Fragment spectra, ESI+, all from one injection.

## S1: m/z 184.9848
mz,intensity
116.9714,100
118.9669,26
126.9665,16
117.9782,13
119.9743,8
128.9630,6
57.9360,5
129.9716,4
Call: Likely inorganic or metal-containing ion. Estimated probability 0.80. Observed at 12.8 min.

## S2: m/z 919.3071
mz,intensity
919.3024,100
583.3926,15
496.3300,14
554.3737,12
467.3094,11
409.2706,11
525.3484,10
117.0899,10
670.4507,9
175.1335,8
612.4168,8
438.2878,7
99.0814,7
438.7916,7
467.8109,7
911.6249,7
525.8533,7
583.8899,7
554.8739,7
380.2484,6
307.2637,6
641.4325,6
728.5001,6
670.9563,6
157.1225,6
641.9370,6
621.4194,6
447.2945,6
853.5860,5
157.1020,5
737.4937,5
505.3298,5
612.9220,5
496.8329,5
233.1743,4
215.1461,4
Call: Small ions: 157.1225 C9H17O2+, 157.1020 C12H13+. Observed at 11.4 min.

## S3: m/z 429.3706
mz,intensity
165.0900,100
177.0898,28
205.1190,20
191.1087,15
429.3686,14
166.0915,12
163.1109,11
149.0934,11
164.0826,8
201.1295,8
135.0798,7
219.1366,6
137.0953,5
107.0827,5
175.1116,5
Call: Tentative composition C29H49O2+. This scan alone may not settle the call. Observed at 9.5 min.

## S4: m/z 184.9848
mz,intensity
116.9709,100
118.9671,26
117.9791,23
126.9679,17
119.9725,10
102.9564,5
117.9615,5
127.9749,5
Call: Likely inorganic or metal-containing ion. Estimated probability 0.80. Observed at 12.7 min.

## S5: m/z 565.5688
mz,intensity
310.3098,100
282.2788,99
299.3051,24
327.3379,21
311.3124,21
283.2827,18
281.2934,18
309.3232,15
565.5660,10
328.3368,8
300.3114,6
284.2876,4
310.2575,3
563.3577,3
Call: [M+H]+ of C36H72N2O2; a weak lead is N-[2-(hexadecanoylamino)ethyl]octadecanamide, CCCCCCCCCCCCCCCCCC(=O)NCCNC(=O)CCCCCCCCCCCCCCC or something close to it. Likely class: Fatty Acyls. Estimated probability 0.52. Observed at 11.2 min.
Candidates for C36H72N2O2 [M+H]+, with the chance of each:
0.43 N-[2-(hexadecanoylamino)ethyl]octadecanamide, CCCCCCCCCCCCCCCCCC(=O)NCCNC(=O)CCCCCCCCCCCCCCC
0.57 something else
Peak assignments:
m/z 282.2788 C18H36NO+
m/z 299.3051 C18H39N2O+
m/z 310.3098 C20H40NO+
m/z 327.3379 C20H43N2O+
m/z 565.5660 C36H73N2O2+ precursor

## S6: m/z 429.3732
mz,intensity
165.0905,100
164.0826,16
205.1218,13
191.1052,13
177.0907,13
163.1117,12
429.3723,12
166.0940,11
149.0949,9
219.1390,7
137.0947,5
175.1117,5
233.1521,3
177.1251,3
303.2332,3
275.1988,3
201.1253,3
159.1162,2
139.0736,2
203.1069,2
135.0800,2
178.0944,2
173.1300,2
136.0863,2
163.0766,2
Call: Ion C29H49O2+, likely [M+H]+ of C29H48O2; structure open. Likely class: Prenol lipids. Estimated probability 0.74. Observed at 10.8 min.
Candidates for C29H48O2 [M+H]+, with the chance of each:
0.30 C=C(C)CCCC(C)CCCC(C)CCCC1(C)CCc2c(C)c(O)c(C)c(C)c2O1
0.03 C=C(C)C(CCC(C)CCCC(C)C)CCC1(C)CCc2c(C)c(O)c(C)c(C)c2O1
0.67 something else
Peak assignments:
m/z 163.1117 C11H15O+
m/z 164.0826 C10H12O2+•
m/z 165.0905 C10H13O2+
m/z 175.1117 C12H15O+
m/z 177.0907 C11H13O2+
m/z 205.1218 C13H17O2+
m/z 219.1390 C14H19O2+
m/z 429.3723 C29H49O2+ precursor

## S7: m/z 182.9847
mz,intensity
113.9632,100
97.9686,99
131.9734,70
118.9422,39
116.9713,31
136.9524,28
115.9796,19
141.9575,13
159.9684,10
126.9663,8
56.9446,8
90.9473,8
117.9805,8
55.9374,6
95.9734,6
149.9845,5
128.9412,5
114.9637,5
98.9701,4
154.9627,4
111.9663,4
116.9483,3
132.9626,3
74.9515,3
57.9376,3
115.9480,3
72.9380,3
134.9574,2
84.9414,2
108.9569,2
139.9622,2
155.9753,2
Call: Likely inorganic or metal-containing ion. Estimated probability 0.80. Observed at 13.4 min.

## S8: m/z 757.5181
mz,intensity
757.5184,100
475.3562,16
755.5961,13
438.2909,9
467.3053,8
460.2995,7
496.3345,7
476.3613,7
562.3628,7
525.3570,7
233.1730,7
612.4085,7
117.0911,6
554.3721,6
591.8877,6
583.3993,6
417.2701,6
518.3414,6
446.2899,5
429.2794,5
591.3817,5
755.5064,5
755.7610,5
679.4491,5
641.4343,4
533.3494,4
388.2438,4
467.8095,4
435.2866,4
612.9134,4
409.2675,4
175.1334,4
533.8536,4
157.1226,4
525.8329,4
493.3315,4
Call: Small ions: 157.1226 C9H17O2+, 117.0911 C6H13O2+. Observed at 12.6 min.

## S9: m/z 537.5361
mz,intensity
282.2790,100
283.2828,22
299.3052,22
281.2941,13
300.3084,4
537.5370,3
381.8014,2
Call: [M+H]+ of C34H68N2O2; a weak lead is N-[2-(hexadecanoylamino)ethyl]hexadecanamide, CCCCCCCCCCCCCCCC(=O)NCCNC(=O)CCCCCCCCCCCCCCC or something close to it. Likely class: Fatty Acyls. Estimated probability 0.51. Observed at 10.9 min.
Candidates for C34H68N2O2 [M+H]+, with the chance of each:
0.40 N-[2-(hexadecanoylamino)ethyl]hexadecanamide, CCCCCCCCCCCCCCCC(=O)NCCNC(=O)CCCCCCCCCCCCCCC
0.60 something else
Peak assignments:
m/z 281.2941 C18H37N2+
m/z 282.2790 C18H36NO+
m/z 299.3052 C18H39N2O+
m/z 537.5370 C34H69N2O2+ precursor

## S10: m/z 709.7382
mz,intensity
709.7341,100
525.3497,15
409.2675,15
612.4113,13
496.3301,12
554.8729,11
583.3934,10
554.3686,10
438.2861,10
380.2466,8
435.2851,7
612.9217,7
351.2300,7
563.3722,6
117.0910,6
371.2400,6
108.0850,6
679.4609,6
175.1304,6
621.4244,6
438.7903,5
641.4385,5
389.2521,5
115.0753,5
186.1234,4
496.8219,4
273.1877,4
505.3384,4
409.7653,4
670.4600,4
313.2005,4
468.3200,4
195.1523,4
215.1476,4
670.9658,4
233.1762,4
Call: Small ions: 117.0910 C6H13O2+, 115.0753 C6H11O2+. Observed at 12.3 min.

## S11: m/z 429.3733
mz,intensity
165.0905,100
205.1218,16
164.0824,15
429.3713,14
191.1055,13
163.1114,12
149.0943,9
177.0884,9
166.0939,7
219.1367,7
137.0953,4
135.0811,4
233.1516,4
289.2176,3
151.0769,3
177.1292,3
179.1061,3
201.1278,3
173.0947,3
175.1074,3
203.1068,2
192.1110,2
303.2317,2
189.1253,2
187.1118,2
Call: Ion C29H49O2+, likely [M+H]+ of C29H48O2; structure open. Likely class: Prenol lipids. Estimated probability 0.74. Observed at 10.2 min.
Candidates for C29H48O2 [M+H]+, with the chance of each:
0.30 C=C(C)CCCC(C)CCCC(C)CCCC1(C)CCc2c(C)c(O)c(C)c(C)c2O1
0.03 C=C(C)C(CCC(C)CCCC(C)C)CCC1(C)CCc2c(C)c(O)c(C)c(C)c2O1
0.67 something else
Peak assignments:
m/z 135.0811 C9H11O+
m/z 137.0953 C9H13O+
m/z 163.1114 C11H15O+
m/z 164.0824 C10H12O2+•
m/z 165.0905 C10H13O2+
m/z 205.1218 C13H17O2+
m/z 219.1367 C14H19O2+
m/z 429.3713 C29H49O2+ precursor

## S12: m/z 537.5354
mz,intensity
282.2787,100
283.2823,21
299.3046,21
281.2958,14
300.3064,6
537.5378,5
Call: [M+H]+ of C34H68N2O2; a weak lead is N-[2-(hexadecanoylamino)ethyl]hexadecanamide, CCCCCCCCCCCCCCCC(=O)NCCNC(=O)CCCCCCCCCCCCCCC or something close to it. Likely class: Fatty Acyls. Estimated probability 0.53. Observed at 12.0 min.
Candidates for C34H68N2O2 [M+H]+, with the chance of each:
0.53 N-[2-(hexadecanoylamino)ethyl]hexadecanamide, CCCCCCCCCCCCCCCC(=O)NCCNC(=O)CCCCCCCCCCCCCCC
0.47 something else
Peak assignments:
m/z 281.2958 C18H37N2+
m/z 282.2787 C18H36NO+
m/z 299.3046 C18H39N2O+
m/z 537.5378 C34H69N2O2+ precursor

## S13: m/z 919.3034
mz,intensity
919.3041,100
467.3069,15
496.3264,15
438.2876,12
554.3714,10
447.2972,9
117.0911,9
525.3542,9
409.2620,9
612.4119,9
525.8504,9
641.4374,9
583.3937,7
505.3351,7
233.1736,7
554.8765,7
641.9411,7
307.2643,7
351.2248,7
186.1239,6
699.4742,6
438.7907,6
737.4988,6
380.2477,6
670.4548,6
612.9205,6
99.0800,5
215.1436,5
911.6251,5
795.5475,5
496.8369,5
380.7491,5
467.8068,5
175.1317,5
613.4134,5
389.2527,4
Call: Small ions: 117.0911 C6H13O2+. Observed at 11.3 min.

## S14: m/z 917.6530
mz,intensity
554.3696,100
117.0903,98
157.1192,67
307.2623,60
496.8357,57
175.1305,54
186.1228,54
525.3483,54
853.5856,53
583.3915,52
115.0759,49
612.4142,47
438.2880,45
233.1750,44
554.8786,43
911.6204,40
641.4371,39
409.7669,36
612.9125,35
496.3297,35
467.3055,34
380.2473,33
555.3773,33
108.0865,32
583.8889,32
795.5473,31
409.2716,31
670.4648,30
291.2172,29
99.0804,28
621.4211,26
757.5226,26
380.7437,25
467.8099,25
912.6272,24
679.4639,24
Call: Small ions: 115.0759 C6H11O2+, 99.0804 C6H11O+. Observed at 11.0 min.

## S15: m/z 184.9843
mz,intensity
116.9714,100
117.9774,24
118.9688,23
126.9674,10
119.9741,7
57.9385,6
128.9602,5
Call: Likely inorganic or metal-containing ion. Estimated probability 0.80. Observed at 12.8 min.

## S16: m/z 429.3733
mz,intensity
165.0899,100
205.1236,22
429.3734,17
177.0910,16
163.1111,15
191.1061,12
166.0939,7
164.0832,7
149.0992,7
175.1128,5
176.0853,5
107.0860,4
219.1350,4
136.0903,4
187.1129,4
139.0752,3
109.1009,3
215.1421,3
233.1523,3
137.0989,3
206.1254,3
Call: Composition C29H49O2+; not identified further. This scan alone may not settle the call. Observed at 9.8 min.

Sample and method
Instrument: maXis
Method: no injection blank
Run type: blank
Title: GFOP - Food - Plate15 grain
